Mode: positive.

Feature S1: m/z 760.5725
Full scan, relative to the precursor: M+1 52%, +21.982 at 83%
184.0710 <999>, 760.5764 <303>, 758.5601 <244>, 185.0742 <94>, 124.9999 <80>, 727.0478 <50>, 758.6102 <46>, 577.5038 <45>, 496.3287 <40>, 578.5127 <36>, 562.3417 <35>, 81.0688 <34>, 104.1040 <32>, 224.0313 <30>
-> Ion C42H83NO8P+, likely [M+H]+ of C42H82NO8P; structure open. Class: Glycerophospholipids. A better scan would help confirm this. Retention 723 s. Collision energy 20.

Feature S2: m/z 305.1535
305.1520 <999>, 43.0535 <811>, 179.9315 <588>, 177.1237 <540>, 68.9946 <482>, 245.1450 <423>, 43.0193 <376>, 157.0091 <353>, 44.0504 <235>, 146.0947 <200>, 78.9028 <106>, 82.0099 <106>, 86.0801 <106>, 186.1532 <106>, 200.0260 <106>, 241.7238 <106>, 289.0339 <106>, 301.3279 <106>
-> Small ions: 44.0504 C2H6N+, 43.0535 C3H7+, 43.0193 C2H3O+. No formula scored well. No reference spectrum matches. The spectrum may be mixed. Retention 721 s. Collision energy 20.

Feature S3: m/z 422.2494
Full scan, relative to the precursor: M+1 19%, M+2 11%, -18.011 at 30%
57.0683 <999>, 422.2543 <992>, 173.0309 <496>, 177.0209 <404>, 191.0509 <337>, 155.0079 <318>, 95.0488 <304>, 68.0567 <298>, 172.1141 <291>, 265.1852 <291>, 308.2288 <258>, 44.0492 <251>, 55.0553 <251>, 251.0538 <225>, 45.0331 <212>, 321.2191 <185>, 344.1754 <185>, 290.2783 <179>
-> Small ions: 57.0683 C4H9+, 55.0553 C4H7+, 45.0331 C2H5O+, 44.0492 C2H6N+. No formula scored well. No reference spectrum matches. Retention 723 s. Collision energy 20.

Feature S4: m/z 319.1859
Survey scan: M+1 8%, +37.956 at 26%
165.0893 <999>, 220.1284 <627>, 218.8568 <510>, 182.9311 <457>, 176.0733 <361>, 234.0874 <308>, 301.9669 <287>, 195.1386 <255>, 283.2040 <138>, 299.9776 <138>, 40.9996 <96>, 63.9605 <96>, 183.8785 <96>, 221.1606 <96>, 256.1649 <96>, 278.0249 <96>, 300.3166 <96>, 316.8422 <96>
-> Best ion formula, uncertain: C19H27O4+. A better scan would help confirm this. Much of the strong signal is not assigned to this ion. Retention 722 s. Collision energy 20.

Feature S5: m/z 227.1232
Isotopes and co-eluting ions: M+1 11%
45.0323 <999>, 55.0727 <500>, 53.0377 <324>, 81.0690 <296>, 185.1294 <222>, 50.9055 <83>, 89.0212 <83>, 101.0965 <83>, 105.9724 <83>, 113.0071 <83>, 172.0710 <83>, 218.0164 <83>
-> Small ions: 89.0212 C3H5O3+, 45.0323 C2H5O+. No formula scored well. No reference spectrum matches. Retention 723 s. Collision energy 20.

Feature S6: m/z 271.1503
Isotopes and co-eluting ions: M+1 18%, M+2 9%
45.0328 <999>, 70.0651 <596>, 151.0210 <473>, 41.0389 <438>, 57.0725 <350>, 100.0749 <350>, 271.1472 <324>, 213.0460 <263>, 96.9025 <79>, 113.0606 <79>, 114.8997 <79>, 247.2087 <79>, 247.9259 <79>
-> Small ions: 70.0651 C4H8N+, 45.0328 C2H5O+, 41.0389 C3H5+. Commonly read as 70.0651 (proline immonium), though other structures fit. No formula scored well. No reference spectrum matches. Retention 719 s. Collision energy 20.

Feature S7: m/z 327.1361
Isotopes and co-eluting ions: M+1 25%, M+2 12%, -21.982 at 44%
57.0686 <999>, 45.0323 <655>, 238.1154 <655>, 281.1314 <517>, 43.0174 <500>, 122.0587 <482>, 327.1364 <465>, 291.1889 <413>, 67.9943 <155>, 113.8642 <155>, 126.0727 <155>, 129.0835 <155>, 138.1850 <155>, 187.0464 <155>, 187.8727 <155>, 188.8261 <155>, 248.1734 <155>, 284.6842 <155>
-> Losses from the precursor: CH2O2 to 281.1314. Small ions: 57.0686 C4H9+, 45.0323 C2H5O+, 43.0174 C2H3O+. No formula scored well. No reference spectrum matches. Retention 721 s. Collision energy 20.

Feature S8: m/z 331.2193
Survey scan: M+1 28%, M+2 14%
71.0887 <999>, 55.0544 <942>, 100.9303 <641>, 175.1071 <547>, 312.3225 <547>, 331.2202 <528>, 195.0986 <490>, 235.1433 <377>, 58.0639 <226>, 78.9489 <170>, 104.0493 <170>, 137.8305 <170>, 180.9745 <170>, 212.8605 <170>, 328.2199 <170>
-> Small ions: 58.0639 C3H8N+, 55.0544 C4H7+. No formula scored well. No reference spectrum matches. Retention 721 s. Collision energy 20.

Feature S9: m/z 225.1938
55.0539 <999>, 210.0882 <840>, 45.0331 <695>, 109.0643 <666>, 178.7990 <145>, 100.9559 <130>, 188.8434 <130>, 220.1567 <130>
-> Tentatively Dicyclohexylurea, O=C(NC1CCCCC1)NC1CCCCC1 (C13H24N2O, [M+H]+). A better scan would help confirm this. The spectrum may be mixed. Retention 723 s. Collision energy 20.
Structure candidates for C13H24N2O [M+H]+, most likely first: 0.57 Dicyclohexylurea, O=C(NC1CCCCC1)NC1CCCCC1; 0.43 none of these

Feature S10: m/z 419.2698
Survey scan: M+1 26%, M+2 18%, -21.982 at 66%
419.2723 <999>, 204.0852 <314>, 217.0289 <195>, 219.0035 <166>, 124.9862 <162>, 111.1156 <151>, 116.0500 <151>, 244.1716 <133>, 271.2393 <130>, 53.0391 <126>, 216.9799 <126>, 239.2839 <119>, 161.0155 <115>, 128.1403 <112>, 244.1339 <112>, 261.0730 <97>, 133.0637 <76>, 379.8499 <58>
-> Small ions: 111.1156 C8H15+, 53.0391 C4H5+. No formula scored well. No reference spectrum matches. Retention 722 s. Collision energy 20.

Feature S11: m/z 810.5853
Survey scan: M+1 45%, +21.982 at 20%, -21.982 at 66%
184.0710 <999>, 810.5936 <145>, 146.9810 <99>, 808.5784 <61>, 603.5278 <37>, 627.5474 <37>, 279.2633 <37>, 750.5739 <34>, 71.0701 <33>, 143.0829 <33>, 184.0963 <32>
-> Ion C46H85NO8P+, likely [M+H]+ of C46H84NO8P; structure open. Class: Glycerophospholipids. A better scan would help confirm this. Retention 722 s. Collision energy 20.

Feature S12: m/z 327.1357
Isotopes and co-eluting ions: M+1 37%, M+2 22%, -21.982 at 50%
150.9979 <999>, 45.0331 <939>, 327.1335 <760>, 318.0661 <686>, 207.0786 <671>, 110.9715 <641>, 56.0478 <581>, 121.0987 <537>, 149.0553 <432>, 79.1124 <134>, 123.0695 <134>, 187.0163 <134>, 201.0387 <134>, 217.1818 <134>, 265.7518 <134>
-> Small ions: 56.0478 C3H6N+, 45.0331 C2H5O+. No formula scored well. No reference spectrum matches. Retention 722 s. Collision energy 20.

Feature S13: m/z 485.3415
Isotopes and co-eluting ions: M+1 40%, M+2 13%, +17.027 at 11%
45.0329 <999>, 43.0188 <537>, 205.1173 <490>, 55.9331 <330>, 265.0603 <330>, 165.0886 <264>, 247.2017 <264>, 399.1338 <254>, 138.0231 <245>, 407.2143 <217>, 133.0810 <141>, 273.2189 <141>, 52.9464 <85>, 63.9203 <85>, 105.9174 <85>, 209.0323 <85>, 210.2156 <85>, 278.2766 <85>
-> Best ion formula, uncertain: C27H49O7+. A better scan would help confirm this. Retention 718 s. Collision energy 20.

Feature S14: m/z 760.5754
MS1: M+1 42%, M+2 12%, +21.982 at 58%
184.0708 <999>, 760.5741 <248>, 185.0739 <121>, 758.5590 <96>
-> Ion C42H83NO8P+, likely [M+H]+ of C42H82NO8P; structure open. A better scan would help confirm this. Retention 722 s. Collision energy 20.

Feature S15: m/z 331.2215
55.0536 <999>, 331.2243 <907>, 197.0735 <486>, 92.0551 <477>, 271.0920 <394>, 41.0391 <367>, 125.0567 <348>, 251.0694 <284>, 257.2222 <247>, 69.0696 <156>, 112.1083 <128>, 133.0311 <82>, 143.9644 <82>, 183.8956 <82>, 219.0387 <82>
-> Losses from the precursor: C2H2O3 to 257.2222. Small ions: 69.0696 C5H9+, 55.0536 C4H7+, 41.0391 C3H5+. No formula scored well. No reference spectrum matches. Retention 722 s. Collision energy 20.

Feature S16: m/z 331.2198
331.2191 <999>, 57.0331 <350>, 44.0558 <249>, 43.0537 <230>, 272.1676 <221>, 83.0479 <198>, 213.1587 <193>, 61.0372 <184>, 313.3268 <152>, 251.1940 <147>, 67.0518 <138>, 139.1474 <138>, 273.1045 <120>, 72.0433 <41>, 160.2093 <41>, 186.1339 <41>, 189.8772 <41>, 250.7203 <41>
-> Small ions: 139.1474 C10H19+, 72.0433 C3H6NO+, 57.0331 C3H5O+, 43.0537 C3H7+. No formula scored well. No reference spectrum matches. Retention 721 s. Collision energy 20.

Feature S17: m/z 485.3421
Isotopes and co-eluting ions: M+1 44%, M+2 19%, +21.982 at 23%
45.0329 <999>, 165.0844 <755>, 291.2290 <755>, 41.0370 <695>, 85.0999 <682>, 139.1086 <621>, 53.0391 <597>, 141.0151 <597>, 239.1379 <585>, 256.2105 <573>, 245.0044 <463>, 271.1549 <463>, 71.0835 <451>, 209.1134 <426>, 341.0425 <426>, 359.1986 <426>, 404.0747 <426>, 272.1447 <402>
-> Best ion formula, uncertain: C27H49O7+. A better scan would help confirm this. Much of the strong signal is not assigned to this ion. Retention 717 s. Collision energy 20.

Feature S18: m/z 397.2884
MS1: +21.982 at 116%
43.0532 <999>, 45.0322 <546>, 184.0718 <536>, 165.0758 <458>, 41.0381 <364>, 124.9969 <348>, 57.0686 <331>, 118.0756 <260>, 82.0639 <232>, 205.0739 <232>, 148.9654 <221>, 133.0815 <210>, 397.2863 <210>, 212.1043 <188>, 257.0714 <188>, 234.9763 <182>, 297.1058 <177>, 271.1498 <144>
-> Small ions: 57.0686 C4H9+, 45.0322 C2H5O+, 43.0532 C3H7+, 41.0381 C3H5+. No formula scored well. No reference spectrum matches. Retention 720 s. Collision energy 20.

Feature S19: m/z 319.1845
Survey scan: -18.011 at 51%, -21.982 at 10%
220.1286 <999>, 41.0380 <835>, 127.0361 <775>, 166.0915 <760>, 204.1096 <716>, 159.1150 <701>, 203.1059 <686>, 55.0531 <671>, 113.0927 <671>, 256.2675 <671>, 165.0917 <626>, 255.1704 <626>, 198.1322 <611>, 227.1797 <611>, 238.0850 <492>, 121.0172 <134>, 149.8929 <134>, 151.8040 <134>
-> Losses from the precursor: CH2O2 + H2O to 255.1704. Best ion formula, uncertain: C19H27O4+. A better scan would help confirm this. Much of the strong signal is not assigned to this ion. Retention 719 s. Collision energy 20.

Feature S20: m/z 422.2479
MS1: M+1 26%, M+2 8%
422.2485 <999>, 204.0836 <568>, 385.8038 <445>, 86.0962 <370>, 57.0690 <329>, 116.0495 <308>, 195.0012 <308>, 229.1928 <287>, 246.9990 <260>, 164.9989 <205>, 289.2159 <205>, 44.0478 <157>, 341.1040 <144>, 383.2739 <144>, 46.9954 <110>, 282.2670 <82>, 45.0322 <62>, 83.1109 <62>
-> Small ions: 86.0962 C5H12N+, 57.0690 C4H9+, 45.0322 C2H5O+, 44.0478 C2H6N+. Commonly read as 86.0962 (leucine or isoleucine immonium), though other structures fit. No formula scored well. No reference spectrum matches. Retention 722 s. Collision energy 20.

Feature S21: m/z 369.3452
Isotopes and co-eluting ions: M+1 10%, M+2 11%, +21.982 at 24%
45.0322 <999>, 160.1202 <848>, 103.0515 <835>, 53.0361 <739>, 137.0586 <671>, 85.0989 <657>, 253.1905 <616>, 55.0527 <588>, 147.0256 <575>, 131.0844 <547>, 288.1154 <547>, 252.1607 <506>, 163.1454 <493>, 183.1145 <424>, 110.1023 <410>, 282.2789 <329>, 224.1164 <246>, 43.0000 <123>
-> Ranked ion formulas (unconfirmed): C22H45N2O2+ (score 0.56, explains 57%). If right, neutral C22H44N2O2, [M+H]+. Under C22H45N2O2+: fragment formulas: 137.0586 C8H9O2+, 103.0515 C3H7N2O2+, 85.0989 C6H13+, 45.0322 C2H5O+. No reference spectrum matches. Retention 719 s. Collision energy 20.

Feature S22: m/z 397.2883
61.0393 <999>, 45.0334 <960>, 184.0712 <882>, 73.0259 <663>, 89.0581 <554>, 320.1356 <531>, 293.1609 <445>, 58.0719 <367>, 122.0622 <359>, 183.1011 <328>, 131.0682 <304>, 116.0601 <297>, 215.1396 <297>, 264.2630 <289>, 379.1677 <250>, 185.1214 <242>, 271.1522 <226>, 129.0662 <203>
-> Small ions: 89.0581 C4H9O2+, 45.0334 C2H5O+. Commonly read as 89.0581 (polyethylene glycol unit), though other structures fit. No formula scored well. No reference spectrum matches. The spectrum may be mixed. Retention 722 s. Collision energy 20.

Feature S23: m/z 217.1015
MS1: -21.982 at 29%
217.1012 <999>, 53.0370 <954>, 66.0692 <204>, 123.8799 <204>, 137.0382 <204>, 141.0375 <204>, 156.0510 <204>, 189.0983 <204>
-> Ranked ion formulas (unconfirmed): C17H13+ (score 0.22, explains 39%). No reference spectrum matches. Retention 723 s. Collision energy 20.

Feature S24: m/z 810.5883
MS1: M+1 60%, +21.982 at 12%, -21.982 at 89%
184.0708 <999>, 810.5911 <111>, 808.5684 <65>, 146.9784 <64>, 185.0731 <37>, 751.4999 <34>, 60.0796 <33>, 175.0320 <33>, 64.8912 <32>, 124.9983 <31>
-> Ion C46H85NO8P+, likely [M+H]+ of C46H84NO8P; structure open. Class: Glycerophospholipids. A better scan would help confirm this. Retention 722 s. Collision energy 20.

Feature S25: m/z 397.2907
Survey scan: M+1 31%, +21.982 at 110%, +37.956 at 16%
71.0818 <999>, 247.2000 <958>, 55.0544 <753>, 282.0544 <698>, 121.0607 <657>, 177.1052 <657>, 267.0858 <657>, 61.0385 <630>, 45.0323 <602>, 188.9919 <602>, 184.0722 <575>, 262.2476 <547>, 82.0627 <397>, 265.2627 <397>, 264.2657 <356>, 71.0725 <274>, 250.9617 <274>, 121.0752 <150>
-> Small ions: 55.0544 C4H7+, 45.0323 C2H5O+. No formula scored well. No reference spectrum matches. Retention 721 s. Collision energy 20.

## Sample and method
Organism: Homo sapiens
Mass spectrometer: Bruker TIMS tof MS
Study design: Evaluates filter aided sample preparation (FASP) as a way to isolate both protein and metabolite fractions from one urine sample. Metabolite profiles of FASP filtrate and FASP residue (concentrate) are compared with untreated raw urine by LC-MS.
Sample metadata: material: urine; extract: untreated raw urine; factor: Metabolite peak Area; sample source: Urine
Study: Evaluation of FASP protocol for a mass spectrometry based multiomics analysis of urine sample
Repository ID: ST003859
